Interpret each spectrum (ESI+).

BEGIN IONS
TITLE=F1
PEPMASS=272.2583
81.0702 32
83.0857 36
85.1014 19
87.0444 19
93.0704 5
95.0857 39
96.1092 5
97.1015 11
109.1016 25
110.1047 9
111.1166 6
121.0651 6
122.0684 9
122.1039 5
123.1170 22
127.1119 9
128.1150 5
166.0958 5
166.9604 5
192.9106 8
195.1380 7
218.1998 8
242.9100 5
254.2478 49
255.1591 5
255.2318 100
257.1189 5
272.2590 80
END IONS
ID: [M+H]+ of C16H33NO2; a weak lead is Myristoyl Ethanolamide, CCCCCCCCCCCCCC(=O)NCCO or something close to it. Likely class: Organonitrogen compounds. RT 315 s.
Structure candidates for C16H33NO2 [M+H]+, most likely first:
- 0.62 Myristoyl Ethanolamide, CCCCCCCCCCCCCC(=O)NCCO
- 0.08 N-(3-hydroxypropyl)tridecanamide, CCCCCCCCCCCCC(=O)NCCCO
- 0.30 not listed
Peaks:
- 81.0702 = C6H9+
- 83.0857 = C6H11+
- 85.1014 = C6H13+
- 87.0444 = C4H7O2+
- 93.0704 = C7H9+
- 95.0857 = C7H11+
- 97.1015 = C7H13+
- 109.1016 = C8H13+
- 111.1166 = C8H15+
- 123.1170 = C9H15+
- 127.1119 = C8H15O+
- 254.2478 = C16H32NO+ loss of H2O
- 255.2318 = C16H31O2+ loss of NH3
- 272.2590 = C16H34NO2+ (precursor)

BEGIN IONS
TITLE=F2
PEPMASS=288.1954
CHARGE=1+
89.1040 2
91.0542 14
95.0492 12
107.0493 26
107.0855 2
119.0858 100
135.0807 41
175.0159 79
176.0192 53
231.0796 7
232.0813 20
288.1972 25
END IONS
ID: Tentative composition C18H26NO2+. RT 364 s.
Peaks:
- 91.0542 = C7H7+
- 95.0492 = C6H7O+
- 107.0493 = C7H7O+
- 119.0858 = C9H11+
- 135.0807 = C9H11O+
- 288.1972 = C18H26NO2+ (precursor)

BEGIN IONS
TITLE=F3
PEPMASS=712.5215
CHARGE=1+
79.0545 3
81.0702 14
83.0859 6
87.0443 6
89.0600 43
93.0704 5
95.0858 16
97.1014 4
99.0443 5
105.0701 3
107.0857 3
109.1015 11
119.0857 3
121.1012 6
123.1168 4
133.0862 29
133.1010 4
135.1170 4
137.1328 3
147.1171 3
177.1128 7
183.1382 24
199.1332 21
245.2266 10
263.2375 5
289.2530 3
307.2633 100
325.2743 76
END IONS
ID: C36H74NO12+; most likely C36H70O12 as [M+NH4]+. No structure assigned. RT 350 s.
Peaks:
- 81.0702 = C6H9+
- 83.0859 = C6H11+
- 87.0443 = C4H7O2+
- 89.0600 = C4H9O2+
- 93.0704 = C7H9+
- 95.0858 = C7H11+
- 99.0443 = C5H7O2+
- 109.1015 = C8H13+
- 121.1012 = C9H13+
- 123.1168 = C9H15+
- 133.0862 = C6H13O3+
- 177.1128 = C8H17O4+
- 183.1382 = C11H19O2+
- 199.1332 = C11H19O3+
- 245.2266 = C18H29+
- 263.2375 = C18H31O+
- 307.2633 = C20H35O2+
- 325.2743 = C20H37O3+

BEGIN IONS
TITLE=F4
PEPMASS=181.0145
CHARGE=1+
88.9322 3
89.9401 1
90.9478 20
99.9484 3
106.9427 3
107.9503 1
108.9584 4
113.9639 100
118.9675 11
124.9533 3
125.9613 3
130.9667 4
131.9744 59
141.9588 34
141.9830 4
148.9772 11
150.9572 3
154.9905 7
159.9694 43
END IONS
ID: Reads as inorganic or metal-containing ion. RT 444 s.

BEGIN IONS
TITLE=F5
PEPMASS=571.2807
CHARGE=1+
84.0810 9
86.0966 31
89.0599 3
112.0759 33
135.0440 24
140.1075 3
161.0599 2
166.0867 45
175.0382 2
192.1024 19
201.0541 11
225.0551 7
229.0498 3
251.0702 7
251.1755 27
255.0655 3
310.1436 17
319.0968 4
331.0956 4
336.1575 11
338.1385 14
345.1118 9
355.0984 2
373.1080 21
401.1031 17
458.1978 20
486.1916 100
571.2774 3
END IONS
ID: [M+H]+ of C34H38N2O6; a weak lead is O=C(C=CC1C(C(=O)N2CCCCC2)C(C=Cc2ccc3c(c2)OCO3)C1c1ccc2c(c1)OCO2)N1CCCCC1 or something close to it. Likely class: Benzodioxoles. RT 315 s.
Structure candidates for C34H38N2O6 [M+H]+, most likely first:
- 0.14 O=C(C1C=CC(c2ccc3c(c2)OCO3)C(C=Cc2ccc3c(c2)OCO3)C1C(=O)N1CCCCC1)N1CCCCC1
- 0.05 O=C(C1C=CC(c2ccc3c(c2)OCO3)C(C(=O)N2CCCCC2)C1C=Cc1ccc2c(c1)OCO2)N1CCCCC1
- 0.03 O=C(C=CC1C(C(=O)N2CCCCC2)C(C=Cc2ccc3c(c2)OCO3)C1c1ccc2c(c1)OCO2)N1CCCCC1
- 0.03 O=C(C=CC1C(C(=O)N2CCCCC2)C=CC(c2ccc3c(c2)OCO3)C1c1ccc2c(c1)OCO2)N1CCCCC1
- 0.75 not listed
Peaks:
- 84.0810 = C5H10N+
- 86.0966 = C5H12N+
- 112.0759 = C6H10NO+
- 135.0440 = C8H7O2+
- 166.0867 = C9H12NO2+
- 192.1024 = C11H14NO2+
- 201.0541 = C12H9O3+
- 225.0551 = C14H9O3+
- 251.0702 = C16H11O3+
- 251.1755 = C14H23N2O2+
- 310.1436 = C19H20NO3+
- 336.1575 = C18H24O6+•
- 338.1385 = C20H20NO4+
- 345.1118 = C22H17O4+
- 373.1080 = C23H17O5+
- 401.1031 = C24H17O6+
- 458.1978 = C28H28NO5+
- 486.1916 = C29H28NO6+ loss of C5H11N
- 571.2774 = C34H39N2O6+ (precursor)

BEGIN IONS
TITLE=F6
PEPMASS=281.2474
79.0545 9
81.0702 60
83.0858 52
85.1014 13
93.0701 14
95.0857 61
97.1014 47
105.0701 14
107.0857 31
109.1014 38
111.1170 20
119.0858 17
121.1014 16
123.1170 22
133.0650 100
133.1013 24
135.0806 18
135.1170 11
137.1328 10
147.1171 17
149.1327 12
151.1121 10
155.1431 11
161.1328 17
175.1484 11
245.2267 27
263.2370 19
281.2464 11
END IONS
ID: Ion formula C18H33O2+; adduct and structure open. RT 289 s.
Peaks:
- 79.0545 = C6H7+
- 81.0702 = C6H9+
- 83.0858 = C6H11+
- 85.1014 = C6H13+
- 93.0701 = C7H9+
- 95.0857 = C7H11+
- 97.1014 = C7H13+
- 105.0701 = C8H9+
- 107.0857 = C8H11+
- 109.1014 = C8H13+
- 111.1170 = C8H15+
- 119.0858 = C9H11+
- 121.1014 = C9H13+
- 123.1170 = C9H15+
- 133.1013 = C10H13+
- 135.0806 = C9H11O+
- 135.1170 = C10H15+
- 137.1328 = C10H17+
- 147.1171 = C11H15+
- 149.1327 = C11H17+
- 151.1121 = C10H15O+
- 155.1431 = C10H19O+
- 245.2267 = C18H29+ loss of 2 H2O
- 263.2370 = C18H31O+ loss of H2O
- 281.2464 = C18H33O2+ (precursor)

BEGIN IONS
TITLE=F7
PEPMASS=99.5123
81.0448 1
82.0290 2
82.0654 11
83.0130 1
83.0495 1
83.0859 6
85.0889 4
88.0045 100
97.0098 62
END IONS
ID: Not annotated. RT 585 s.

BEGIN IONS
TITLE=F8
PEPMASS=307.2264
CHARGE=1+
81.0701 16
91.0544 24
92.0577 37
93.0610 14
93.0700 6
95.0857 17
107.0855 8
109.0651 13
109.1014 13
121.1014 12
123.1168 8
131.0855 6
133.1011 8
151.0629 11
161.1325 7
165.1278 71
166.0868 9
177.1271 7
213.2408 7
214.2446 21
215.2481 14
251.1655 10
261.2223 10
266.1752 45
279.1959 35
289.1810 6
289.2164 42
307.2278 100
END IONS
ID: Tentative composition C19H31O3+. This scan alone may not settle the call. RT 299 s.
Structure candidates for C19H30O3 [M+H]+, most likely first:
- 0.14 9-(3-methyl-5-pentylfuran-2-yl)non-8-enoic acid, CCCCCc1cc(C)c(C=CCCCCCCC(=O)O)o1
- 0.86 not listed
Peaks:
- 81.0701 = C6H9+
- 91.0544 = C7H7+
- 93.0700 = C7H9+
- 95.0857 = C7H11+
- 107.0855 = C8H11+
- 109.0651 = C7H9O+
- 109.1014 = C8H13+
- 121.1014 = C9H13+
- 123.1168 = C9H15+
- 131.0855 = C10H11+
- 133.1011 = C10H13+
- 161.1325 = C12H17+
- 165.1278 = C11H17O+
- 177.1271 = C12H17O+
- 251.1655 = C15H23O3+ loss of C4H8
- 261.2223 = C18H29O+ loss of CH2O2
- 279.1959 = C17H27O3+ loss of C2H4
- 289.2164 = C19H29O2+ loss of H2O
- 307.2278 = C19H31O3+ (precursor)

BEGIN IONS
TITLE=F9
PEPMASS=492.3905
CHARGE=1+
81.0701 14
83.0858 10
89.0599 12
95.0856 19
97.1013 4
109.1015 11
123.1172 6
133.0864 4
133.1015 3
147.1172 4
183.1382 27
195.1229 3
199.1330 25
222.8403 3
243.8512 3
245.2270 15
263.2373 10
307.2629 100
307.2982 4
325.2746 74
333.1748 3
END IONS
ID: Fragments with one fitting formula: 123.1172 C9H15+, 109.1015 C8H13+, 95.0856 C7H11+, 89.0599 C4H9O2+, 83.0858 C6H11+, 81.0701 C6H9+. RT 356 s.

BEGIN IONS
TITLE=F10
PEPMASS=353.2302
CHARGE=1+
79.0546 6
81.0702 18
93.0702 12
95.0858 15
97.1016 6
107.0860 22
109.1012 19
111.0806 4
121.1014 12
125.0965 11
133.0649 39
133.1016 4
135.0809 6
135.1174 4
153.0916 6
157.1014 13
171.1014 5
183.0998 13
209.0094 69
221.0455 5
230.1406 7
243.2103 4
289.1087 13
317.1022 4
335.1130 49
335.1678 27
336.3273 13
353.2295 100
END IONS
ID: Tentative composition C18H34NaO5+. This scan alone may not settle the call. RT 321 s.
Peaks:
- 79.0546 = C6H7+
- 81.0702 = C6H9+
- 93.0702 = C7H9+
- 95.0858 = C7H11+
- 97.1016 = C7H13+
- 107.0860 = C8H11+
- 109.1012 = C8H13+
- 111.0806 = C7H11O+
- 121.1014 = C9H13+
- 125.0965 = C8H13O+
- 133.0649 = C9H9O+
- 133.1016 = C10H13+
- 135.0809 = C9H11O+
- 135.1174 = C10H15+
- 153.0916 = C9H13O2+
- 157.1014 = C12H13+
- 171.1014 = C9H15O3+
- 183.0998 = C8H16NaO3+
- 353.2295 = C18H34NaO5+ (precursor)

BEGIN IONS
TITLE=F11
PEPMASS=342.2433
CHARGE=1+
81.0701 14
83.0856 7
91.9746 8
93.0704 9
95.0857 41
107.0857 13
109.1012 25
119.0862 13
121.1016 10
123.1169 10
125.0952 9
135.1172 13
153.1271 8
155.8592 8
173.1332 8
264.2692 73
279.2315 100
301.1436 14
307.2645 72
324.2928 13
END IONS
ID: Tentative composition C22H32NO2+. This scan alone may not settle the call. RT 334 s.

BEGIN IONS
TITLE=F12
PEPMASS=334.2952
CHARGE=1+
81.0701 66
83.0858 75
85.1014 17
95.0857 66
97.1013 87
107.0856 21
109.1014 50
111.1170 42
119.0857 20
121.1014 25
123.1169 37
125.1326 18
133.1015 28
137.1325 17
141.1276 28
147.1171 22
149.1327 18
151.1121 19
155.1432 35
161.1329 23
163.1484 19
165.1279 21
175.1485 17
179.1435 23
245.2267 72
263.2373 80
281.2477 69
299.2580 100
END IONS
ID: Likely 9,10-Dihydroxystearic acid, CCCCCCCCC(O)C(O)CCCCCCCC(=O)O or a close isomer (C18H36O4, [M+NH4]+). Likely class: Fatty Acyls. RT 290 s.
Structure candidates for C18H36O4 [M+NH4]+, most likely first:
- 0.47 9,10-Dihydroxystearic acid, CCCCCCCCC(O)C(O)CCCCCCCC(=O)O
- 0.05 9,18-dihydroxyoctadecanoic acid, O=C(O)CCCCCCCC(O)CCCCCCCCCO
- 0.04 10,11-dihydroxy stearic acid, CCCCCCCC(O)C(O)CCCCCCCCC(=O)O
- 0.04 10,18-dihydroxyoctadecanoic acid, O=C(O)CCCCCCCCC(O)CCCCCCCCO
- 0.03 8,10-dihydroxyoctadecanoic acid, CCCCCCCCC(O)CC(O)CCCCCCC(=O)O
- 0.37 not listed
Peaks:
- 81.0701 = C6H9+
- 83.0858 = C6H11+
- 85.1014 = C6H13+
- 95.0857 = C7H11+
- 97.1013 = C7H13+
- 107.0856 = C8H11+
- 109.1014 = C8H13+
- 111.1170 = C8H15+
- 119.0857 = C9H11+
- 121.1014 = C9H13+
- 123.1169 = C9H15+
- 125.1326 = C9H17+
- 133.1015 = C10H13+
- 137.1325 = C10H17+
- 141.1276 = C9H17O+
- 147.1171 = C11H15+
- 149.1327 = C11H17+
- 151.1121 = C10H15O+
- 155.1432 = C10H19O+
- 161.1329 = C12H17+
- 163.1484 = C12H19+
- 165.1279 = C11H17O+
- 175.1485 = C13H19+
- 179.1435 = C12H19O+
- 245.2267 = C18H29+ loss of H11NO4
- 263.2373 = C18H31O+ loss of H9NO3
- 281.2477 = C18H33O2+ loss of 2 H2O + NH3
- 299.2580 = C18H35O3+ loss of H2O + NH3

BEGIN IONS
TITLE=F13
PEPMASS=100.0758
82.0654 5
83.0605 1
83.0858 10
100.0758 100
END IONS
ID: C5H10NO+; most likely C5H9NO as [M+H]+. No structure assigned. RT 431 s.

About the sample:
Sample origin: Homo sapiens
Mass spectrometer: Q Exactive
Preparation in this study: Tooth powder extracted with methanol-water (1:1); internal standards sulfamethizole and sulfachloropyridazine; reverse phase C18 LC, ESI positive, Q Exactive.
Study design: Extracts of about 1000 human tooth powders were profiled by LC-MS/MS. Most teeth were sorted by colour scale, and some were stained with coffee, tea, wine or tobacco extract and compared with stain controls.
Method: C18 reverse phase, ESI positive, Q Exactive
Material: tooth powder
Clinical group: no disease reported
Extract: methanol-water (1:1)
Project: phase2 1000 teeth
